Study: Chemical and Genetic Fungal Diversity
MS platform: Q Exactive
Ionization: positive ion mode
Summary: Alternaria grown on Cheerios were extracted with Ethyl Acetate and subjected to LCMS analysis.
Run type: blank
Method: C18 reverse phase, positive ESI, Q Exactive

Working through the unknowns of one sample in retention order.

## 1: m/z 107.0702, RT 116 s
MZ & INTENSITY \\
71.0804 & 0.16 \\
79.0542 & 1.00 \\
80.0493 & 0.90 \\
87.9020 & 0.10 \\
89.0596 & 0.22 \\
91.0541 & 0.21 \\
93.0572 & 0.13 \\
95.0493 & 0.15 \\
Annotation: Composition C4H11O3+; not identified further.

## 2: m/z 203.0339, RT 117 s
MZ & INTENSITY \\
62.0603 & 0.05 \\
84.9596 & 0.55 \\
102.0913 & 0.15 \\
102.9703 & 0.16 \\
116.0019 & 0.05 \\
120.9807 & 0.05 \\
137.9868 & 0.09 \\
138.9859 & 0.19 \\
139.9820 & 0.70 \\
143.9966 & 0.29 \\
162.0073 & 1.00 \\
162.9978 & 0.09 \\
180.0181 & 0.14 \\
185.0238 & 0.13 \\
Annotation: Likely calcium adduct ion: CaC5H11N2O4+. Estimated probability 0.66.

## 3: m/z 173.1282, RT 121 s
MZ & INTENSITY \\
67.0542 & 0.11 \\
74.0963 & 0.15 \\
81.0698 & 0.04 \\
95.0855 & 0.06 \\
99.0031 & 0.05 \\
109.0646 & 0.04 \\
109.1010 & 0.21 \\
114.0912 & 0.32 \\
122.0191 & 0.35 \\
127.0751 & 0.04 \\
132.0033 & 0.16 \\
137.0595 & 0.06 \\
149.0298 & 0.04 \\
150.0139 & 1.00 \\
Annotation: Tentative composition C8H17N2O2+. Another ion of the same compound would help confirm this. Much of the strong signal is not assigned to this ion.

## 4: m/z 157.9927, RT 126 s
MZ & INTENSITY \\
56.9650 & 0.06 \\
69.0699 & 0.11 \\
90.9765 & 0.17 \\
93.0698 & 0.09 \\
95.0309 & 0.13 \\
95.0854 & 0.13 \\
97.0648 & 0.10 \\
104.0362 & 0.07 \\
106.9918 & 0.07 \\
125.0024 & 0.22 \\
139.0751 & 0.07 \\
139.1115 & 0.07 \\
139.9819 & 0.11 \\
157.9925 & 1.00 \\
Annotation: Losses from the precursor: H2O to 139.9819.

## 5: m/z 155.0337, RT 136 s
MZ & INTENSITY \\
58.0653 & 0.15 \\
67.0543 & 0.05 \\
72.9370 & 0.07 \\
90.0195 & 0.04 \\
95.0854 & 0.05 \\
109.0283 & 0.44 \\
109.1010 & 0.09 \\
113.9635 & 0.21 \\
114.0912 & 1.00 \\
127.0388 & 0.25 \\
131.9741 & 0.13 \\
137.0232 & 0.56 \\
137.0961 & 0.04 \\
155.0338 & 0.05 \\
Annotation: Ion C7H7O4+, likely [M+H]+ of C7H6O4; structure open. Much of the strong signal is not assigned to this ion.

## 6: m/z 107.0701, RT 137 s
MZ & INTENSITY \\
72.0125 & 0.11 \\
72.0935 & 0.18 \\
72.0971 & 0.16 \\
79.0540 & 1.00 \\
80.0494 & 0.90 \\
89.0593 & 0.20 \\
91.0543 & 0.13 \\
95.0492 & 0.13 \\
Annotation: Composition C4H11O3+; not identified further.

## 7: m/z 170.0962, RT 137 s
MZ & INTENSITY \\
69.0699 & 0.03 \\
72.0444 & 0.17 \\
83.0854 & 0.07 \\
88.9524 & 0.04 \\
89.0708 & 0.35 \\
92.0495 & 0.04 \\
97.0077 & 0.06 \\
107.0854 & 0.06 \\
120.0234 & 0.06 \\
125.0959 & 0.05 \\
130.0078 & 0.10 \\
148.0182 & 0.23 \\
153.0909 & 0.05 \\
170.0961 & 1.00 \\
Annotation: Composition C12H12N+; not identified further.

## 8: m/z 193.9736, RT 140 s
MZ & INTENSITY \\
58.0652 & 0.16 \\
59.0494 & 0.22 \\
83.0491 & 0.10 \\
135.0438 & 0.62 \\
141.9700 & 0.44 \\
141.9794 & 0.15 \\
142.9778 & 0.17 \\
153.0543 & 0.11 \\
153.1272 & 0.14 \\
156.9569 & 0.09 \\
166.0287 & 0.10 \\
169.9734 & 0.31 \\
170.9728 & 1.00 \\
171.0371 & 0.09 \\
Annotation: Unassigned.
